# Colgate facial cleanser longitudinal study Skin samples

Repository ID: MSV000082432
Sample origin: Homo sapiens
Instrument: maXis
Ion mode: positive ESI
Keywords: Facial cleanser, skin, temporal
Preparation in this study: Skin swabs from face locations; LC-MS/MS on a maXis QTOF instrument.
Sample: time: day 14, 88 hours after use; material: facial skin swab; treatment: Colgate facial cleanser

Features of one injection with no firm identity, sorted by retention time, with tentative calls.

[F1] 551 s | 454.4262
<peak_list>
  <p peak_mz="124.0889" y="178"/>
  <p peak_mz="156.1012" y="346" label="C8H14NO2+"/>
  <p peak_mz="198.1865" y="239"/>
  <p peak_mz="226.2151" y="999" label="C14H28NO+"/>
  <p peak_mz="227.2119" y="233"/>
  <p peak_mz="229.1761" y="404"/>
  <p peak_mz="231.1437" y="178"/>
  <p peak_mz="237.1095" y="162"/>
  <p peak_mz="244.2250" y="873" label="C14H30NO2+"/>
  <p peak_mz="245.2411" y="255"/>
  <p peak_mz="256.2698" y="200"/>
  <p peak_mz="354.3347" y="233" label="C22H44NO2+"/>
  <p peak_mz="452.4791" y="750"/>
  <p peak_mz="454.4215" y="162" label="precursor"/>
</peak_list>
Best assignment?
Tentative composition C28H56NO3+.
Candidates for C28H55NO3 [M+H]+, with the chance of each: (14-amino-14-oxotetradecyl) tetradecanoate, CCCCCCCCCCCCCC(=O)OCCCCCCCCCCCCCC(N)=O, p=12% | other, p=88%

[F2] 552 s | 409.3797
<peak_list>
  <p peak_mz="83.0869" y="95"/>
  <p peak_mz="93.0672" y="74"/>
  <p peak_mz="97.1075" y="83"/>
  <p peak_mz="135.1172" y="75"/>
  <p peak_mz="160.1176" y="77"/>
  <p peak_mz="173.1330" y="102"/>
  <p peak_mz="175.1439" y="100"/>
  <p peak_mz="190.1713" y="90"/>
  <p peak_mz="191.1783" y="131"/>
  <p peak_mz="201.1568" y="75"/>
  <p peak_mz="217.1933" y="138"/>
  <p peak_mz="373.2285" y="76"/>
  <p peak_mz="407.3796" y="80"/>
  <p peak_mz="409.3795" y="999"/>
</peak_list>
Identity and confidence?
Tentative composition C30H49+. A better scan would help confirm this.

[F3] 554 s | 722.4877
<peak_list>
  <p peak_mz="327.0778" y="230"/>
  <p peak_mz="328.0818" y="55"/>
  <p peak_mz="383.1390" y="249"/>
  <p peak_mz="439.2048" y="418" label="C26H32O4P+"/>
  <p peak_mz="440.2077" y="119"/>
  <p peak_mz="495.2630" y="452" label="C30H40O4P+"/>
  <p peak_mz="496.2642" y="149"/>
  <p peak_mz="551.3278" y="496" label="C34H48O4P+"/>
  <p peak_mz="552.3328" y="178"/>
  <p peak_mz="607.3898" y="363" label="C38H56O4P+"/>
  <p peak_mz="608.3954" y="176"/>
  <p peak_mz="663.4525" y="999" label="C42H64O4P+ (C2H5NO lost)"/>
  <p peak_mz="664.4572" y="496"/>
  <p peak_mz="665.4645" y="125" label="C42H66O4P+ (C2H3NO lost)"/>
</peak_list>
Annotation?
Tentative composition C44H69NO5P+.

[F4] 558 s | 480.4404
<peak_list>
  <p peak_mz="123.0838" y="41"/>
  <p peak_mz="226.2155" y="999" label="C14H28NO+"/>
  <p peak_mz="227.2191" y="123"/>
  <p peak_mz="244.2260" y="251" label="C14H30NO2+"/>
  <p peak_mz="245.2341" y="115"/>
  <p peak_mz="280.2648" y="44"/>
  <p peak_mz="480.4372" y="65" label="precursor"/>
</peak_list>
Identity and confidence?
Tentative composition C30H58NO3+. A better scan would help confirm this.

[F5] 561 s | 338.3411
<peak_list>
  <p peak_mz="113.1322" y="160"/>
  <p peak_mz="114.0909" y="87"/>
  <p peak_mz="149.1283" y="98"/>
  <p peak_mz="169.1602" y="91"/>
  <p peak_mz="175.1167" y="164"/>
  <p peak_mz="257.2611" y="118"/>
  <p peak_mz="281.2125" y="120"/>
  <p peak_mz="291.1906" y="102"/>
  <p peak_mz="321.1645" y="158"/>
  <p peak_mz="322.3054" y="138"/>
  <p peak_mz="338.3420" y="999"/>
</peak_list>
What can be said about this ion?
Tentative composition C22H44NO+.

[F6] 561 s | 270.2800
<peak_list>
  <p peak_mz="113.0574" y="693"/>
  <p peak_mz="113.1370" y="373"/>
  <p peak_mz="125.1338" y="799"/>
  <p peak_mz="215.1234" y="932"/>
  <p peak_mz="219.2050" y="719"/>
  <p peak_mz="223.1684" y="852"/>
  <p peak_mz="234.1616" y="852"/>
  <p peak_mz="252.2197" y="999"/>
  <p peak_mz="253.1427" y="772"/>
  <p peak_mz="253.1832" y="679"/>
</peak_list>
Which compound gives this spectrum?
Tentative composition C17H36NO+. A better scan would help confirm this. Much of the strong signal is not assigned to this ion.

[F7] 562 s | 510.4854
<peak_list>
  <p peak_mz="142.9393" y="429"/>
  <p peak_mz="236.2345" y="250" label="C16H30N+"/>
  <p peak_mz="237.2258" y="155"/>
  <p peak_mz="250.2490" y="183"/>
  <p peak_mz="264.2672" y="999" label="C18H34N+"/>
  <p peak_mz="282.2714" y="108"/>
  <p peak_mz="283.2662" y="89"/>
  <p peak_mz="297.1483" y="89"/>
  <p peak_mz="351.2845" y="91"/>
  <p peak_mz="359.8331" y="105"/>
  <p peak_mz="492.4772" y="680" label="C32H62NO2+ (H2O lost)"/>
  <p peak_mz="493.4711" y="271"/>
  <p peak_mz="494.4998" y="99"/>
  <p peak_mz="507.2844" y="102"/>
</peak_list>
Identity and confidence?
Probably Cer 32:1;O2, C32H63NO3, as [M+H]+.

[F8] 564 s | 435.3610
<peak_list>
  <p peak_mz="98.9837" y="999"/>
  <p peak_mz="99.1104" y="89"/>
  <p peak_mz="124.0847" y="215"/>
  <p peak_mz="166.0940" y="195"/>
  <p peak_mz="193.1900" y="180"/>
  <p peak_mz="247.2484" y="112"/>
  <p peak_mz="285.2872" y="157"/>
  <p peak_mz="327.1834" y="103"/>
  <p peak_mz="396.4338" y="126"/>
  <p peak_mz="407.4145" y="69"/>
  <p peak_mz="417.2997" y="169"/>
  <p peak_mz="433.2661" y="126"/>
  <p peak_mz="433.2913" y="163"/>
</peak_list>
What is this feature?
The ion is C24H52O4P+. A better scan would help confirm this. Much of the strong signal is not assigned to this ion.

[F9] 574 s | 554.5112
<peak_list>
  <p peak_mz="237.2371" y="88"/>
  <p peak_mz="238.2529" y="74" label="C16H32N+"/>
  <p peak_mz="252.2715" y="272"/>
  <p peak_mz="253.2712" y="131"/>
  <p peak_mz="264.2672" y="999" label="C18H34N+"/>
  <p peak_mz="265.2733" y="197"/>
  <p peak_mz="266.2755" y="72"/>
  <p peak_mz="282.2744" y="131"/>
  <p peak_mz="283.2839" y="79"/>
  <p peak_mz="518.4858" y="145"/>
  <p peak_mz="519.5070" y="175"/>
  <p peak_mz="536.4996" y="904" label="C34H66NO3+ (H2O lost)"/>
  <p peak_mz="537.5160" y="263"/>
  <p peak_mz="538.5281" y="87"/>
</peak_list>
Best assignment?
Probably Cer 34:1;O3, C34H67NO4, as [M+H]+.

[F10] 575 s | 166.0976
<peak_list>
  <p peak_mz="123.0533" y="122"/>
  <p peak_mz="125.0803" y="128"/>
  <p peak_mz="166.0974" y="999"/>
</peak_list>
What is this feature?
Tentative composition C8H12N3O+. A better scan would help confirm this.

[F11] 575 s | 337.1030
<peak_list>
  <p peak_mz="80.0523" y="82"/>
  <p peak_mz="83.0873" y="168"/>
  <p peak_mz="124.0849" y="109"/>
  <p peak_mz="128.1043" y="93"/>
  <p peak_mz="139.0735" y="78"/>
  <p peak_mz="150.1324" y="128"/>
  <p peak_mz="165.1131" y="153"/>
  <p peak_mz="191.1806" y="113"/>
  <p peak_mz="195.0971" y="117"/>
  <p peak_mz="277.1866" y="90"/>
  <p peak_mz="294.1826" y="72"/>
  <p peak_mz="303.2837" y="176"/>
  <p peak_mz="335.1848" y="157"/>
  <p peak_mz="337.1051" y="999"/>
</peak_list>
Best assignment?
Tentative composition C18H18NaO5+. A better scan would help confirm this.

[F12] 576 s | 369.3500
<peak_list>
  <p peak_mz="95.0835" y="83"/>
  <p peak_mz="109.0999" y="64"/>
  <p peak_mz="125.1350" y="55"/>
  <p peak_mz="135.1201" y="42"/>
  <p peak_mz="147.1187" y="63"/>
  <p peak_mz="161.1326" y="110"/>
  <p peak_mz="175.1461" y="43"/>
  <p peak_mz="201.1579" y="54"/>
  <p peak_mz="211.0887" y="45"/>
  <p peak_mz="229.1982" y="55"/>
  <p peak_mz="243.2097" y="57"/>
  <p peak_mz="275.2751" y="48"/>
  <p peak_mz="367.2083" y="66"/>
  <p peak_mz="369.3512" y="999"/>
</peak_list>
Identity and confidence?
[M+H-H2O]+ of C27H46O; a weak lead is Cholesterol, CC(C)CCCC(C)C1CCC2C3CC=C4CC(O)CCC4(C)C3CCC12C or something close to it.

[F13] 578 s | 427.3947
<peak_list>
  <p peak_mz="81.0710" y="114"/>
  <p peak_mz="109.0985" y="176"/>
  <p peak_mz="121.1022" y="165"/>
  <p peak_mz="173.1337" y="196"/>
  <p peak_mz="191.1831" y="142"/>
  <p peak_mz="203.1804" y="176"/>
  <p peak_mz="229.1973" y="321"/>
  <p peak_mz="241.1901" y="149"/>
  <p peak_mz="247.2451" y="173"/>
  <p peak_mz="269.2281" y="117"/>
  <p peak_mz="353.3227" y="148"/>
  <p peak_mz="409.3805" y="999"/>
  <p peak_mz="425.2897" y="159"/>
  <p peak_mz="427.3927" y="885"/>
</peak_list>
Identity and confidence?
The ion is C30H51O+. A better scan would help confirm this.

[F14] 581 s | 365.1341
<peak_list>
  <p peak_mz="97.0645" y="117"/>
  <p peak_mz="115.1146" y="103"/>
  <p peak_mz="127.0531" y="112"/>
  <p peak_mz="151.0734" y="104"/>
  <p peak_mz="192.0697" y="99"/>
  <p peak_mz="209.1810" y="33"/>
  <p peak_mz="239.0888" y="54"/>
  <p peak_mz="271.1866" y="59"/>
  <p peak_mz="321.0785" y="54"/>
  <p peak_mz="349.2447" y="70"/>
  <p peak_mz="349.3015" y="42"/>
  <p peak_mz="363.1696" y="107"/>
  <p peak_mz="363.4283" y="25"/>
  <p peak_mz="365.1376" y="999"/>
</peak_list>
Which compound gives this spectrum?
Tentative composition C20H22NaO5+. Another ion of the same compound would help confirm this.

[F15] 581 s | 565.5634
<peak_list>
  <p peak_mz="123.0449" y="107" label="C7H7O2+"/>
  <p peak_mz="175.1307" y="94"/>
  <p peak_mz="253.2401" y="84"/>
  <p peak_mz="281.2925" y="117" label="C18H37N2+"/>
  <p peak_mz="282.2796" y="999" label="C18H36NO+"/>
  <p peak_mz="283.2837" y="200"/>
  <p peak_mz="299.3003" y="233"/>
  <p peak_mz="300.2992" y="86"/>
  <p peak_mz="309.3253" y="111" label="C20H41N2+"/>
  <p peak_mz="310.3100" y="597" label="C20H40NO+"/>
  <p peak_mz="311.3108" y="380"/>
  <p peak_mz="327.3378" y="170" label="C20H43N2O+"/>
  <p peak_mz="328.3354" y="95"/>
  <p peak_mz="565.5620" y="592" label="precursor"/>
</peak_list>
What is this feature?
Likely N-[2-(hexadecanoylamino)ethyl]octadecanamide, CCCCCCCCCCCCCCCCCC(=O)NCCNC(=O)CCCCCCCCCCCCCCC or a close isomer (C36H72N2O2, [M+H]+). Likely class: Fatty Acyls.
Candidates for C36H72N2O2 [M+H]+, with the chance of each: N-[2-(hexadecanoylamino)ethyl]octadecanamide, CCCCCCCCCCCCCCCCCC(=O)NCCNC(=O)CCCCCCCCCCCCCCC, p=74% | other, p=26%

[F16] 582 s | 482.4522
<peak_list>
  <p peak_mz="113.0599" y="133" label="C6H9O2+"/>
  <p peak_mz="116.0540" y="145"/>
  <p peak_mz="185.1290" y="179"/>
  <p peak_mz="226.2169" y="297" label="C14H28NO+"/>
  <p peak_mz="227.2138" y="108"/>
  <p peak_mz="244.2266" y="999" label="C14H30NO2+"/>
  <p peak_mz="245.2240" y="103" label="C18H29+"/>
  <p peak_mz="252.2231" y="189"/>
  <p peak_mz="253.1069" y="206"/>
  <p peak_mz="254.2508" y="174"/>
  <p peak_mz="272.2459" y="162"/>
  <p peak_mz="282.2841" y="118"/>
  <p peak_mz="394.2346" y="118"/>
  <p peak_mz="482.4540" y="430" label="precursor"/>
</peak_list>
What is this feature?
C30H60NO3+; most likely C30H59NO3 as [M+H]+. No structure assigned. A better scan would help confirm this.

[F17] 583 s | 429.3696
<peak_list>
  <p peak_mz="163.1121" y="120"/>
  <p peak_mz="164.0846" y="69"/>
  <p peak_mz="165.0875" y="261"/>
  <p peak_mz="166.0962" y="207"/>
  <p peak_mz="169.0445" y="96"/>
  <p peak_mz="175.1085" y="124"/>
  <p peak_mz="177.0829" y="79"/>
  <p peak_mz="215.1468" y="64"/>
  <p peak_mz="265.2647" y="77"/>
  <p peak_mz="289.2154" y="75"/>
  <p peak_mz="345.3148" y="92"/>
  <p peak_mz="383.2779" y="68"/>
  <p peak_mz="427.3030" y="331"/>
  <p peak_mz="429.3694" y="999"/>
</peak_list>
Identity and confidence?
The ion is C29H49O2+. A better scan would help confirm this.

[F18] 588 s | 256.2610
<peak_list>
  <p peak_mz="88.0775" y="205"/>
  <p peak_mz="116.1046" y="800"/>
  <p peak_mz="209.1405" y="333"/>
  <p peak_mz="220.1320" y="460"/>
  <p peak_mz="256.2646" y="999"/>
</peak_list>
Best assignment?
Tentative composition C16H34NO+. A better scan would help confirm this. Much of the strong signal is not assigned to this ion.

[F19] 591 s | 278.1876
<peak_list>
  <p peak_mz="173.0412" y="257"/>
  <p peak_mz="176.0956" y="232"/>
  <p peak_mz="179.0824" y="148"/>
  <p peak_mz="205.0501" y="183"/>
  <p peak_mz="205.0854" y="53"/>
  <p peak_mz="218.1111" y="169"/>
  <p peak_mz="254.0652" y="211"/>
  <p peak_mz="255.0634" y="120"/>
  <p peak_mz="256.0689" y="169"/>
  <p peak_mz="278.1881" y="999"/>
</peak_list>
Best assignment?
Tentative composition C20H24N+. A better scan would help confirm this.

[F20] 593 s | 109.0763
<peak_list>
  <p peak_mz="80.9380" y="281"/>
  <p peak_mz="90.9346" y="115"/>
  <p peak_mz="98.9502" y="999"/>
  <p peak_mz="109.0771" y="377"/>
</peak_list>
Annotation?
Tentative composition C6H9N2+. A better scan would help confirm this. Much of the strong signal is not assigned to this ion.

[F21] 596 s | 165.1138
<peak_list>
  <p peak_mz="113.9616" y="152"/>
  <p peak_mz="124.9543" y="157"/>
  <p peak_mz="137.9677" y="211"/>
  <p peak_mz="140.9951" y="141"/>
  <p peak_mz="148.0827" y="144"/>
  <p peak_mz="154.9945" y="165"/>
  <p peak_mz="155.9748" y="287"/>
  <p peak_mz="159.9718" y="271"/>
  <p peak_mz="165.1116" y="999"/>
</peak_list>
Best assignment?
Tentative composition C8H13N4+. A better scan would help confirm this.

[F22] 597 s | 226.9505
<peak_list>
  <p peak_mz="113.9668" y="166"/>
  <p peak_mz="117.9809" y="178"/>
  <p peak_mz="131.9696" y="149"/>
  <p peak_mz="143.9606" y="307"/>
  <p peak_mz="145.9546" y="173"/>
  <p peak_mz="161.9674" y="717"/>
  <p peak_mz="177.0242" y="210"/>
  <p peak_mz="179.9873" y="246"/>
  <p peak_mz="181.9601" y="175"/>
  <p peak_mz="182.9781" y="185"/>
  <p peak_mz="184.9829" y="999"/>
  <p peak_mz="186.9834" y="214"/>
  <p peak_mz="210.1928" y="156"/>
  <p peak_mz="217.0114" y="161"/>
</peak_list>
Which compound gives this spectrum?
Reads as inorganic or metal-containing ion. A better scan would help confirm this.

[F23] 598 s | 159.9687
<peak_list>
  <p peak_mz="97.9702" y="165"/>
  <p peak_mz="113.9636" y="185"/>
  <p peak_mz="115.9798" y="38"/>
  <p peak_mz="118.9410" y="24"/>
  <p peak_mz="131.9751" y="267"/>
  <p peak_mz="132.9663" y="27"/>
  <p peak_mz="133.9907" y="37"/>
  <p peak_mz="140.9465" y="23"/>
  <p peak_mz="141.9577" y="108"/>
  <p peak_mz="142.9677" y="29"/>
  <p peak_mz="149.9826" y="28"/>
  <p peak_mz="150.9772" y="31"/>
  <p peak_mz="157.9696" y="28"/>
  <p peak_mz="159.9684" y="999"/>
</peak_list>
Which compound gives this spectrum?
Reads as inorganic or metal-containing ion.

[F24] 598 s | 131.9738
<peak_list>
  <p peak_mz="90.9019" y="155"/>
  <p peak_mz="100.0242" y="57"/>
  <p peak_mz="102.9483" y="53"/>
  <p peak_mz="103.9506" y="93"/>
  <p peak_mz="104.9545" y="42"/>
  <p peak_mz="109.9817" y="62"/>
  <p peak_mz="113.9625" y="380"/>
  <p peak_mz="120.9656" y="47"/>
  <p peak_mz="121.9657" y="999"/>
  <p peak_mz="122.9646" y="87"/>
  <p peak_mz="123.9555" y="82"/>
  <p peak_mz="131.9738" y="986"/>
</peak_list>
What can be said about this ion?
Reads as inorganic or metal-containing ion.

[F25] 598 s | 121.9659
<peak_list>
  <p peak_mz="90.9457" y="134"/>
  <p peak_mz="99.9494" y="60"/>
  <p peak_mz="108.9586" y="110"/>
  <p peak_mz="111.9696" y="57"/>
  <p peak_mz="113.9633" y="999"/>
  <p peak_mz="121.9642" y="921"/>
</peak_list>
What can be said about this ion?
Reads as inorganic or metal-containing ion.

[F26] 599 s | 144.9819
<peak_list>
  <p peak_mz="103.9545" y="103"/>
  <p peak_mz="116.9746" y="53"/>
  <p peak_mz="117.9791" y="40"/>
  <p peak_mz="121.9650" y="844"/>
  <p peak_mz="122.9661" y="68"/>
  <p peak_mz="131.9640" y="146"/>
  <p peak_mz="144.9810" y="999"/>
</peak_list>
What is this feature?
Reads as inorganic or metal-containing ion.

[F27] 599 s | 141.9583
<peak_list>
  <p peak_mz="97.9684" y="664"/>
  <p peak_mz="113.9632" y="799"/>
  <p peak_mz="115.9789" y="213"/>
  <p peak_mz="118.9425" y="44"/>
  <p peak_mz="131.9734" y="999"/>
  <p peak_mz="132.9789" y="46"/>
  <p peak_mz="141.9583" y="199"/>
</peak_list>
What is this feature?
Reads as inorganic or metal-containing ion.

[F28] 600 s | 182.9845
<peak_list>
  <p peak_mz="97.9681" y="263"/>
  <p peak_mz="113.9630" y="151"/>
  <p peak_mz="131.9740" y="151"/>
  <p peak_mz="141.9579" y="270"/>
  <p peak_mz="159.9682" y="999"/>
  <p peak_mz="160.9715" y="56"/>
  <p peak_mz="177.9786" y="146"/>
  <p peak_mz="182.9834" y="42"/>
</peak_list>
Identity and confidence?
Reads as inorganic or metal-containing ion.
